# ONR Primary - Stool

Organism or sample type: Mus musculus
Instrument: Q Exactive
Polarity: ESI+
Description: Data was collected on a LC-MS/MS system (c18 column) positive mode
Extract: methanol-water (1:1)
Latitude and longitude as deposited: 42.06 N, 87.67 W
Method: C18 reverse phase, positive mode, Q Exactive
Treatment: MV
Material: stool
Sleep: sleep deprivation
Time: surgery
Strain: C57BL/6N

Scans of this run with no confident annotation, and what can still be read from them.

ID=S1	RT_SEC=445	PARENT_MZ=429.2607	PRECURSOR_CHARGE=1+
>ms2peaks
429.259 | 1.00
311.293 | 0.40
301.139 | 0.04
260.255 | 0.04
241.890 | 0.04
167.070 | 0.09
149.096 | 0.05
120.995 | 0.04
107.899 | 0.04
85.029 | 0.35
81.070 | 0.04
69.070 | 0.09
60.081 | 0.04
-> Fragments with one fitting formula: 149.096 C10H13O+, 85.029 C4H5O2+, 81.070 C6H9+, 69.070 C5H9+, 60.081 C3H10N+. Often a marker: 85.029 (the acylcarnitine marker); isomers are possible. No confident formula. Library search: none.

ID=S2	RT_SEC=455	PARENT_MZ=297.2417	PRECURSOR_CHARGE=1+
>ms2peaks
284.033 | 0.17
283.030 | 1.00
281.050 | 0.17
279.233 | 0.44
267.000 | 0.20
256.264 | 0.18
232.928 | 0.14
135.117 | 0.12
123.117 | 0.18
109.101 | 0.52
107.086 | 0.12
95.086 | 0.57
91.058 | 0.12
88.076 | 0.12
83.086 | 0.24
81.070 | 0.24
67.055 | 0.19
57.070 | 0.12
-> Ion formula C18H33O3+; adduct and structure open.

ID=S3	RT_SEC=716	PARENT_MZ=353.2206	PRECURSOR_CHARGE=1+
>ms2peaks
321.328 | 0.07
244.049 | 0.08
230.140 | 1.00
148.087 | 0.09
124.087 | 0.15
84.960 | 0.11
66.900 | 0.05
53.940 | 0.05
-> Fragments with one fitting formula: 148.087 C8H10N3+, 124.087 C6H10N3+. No confident formula. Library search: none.
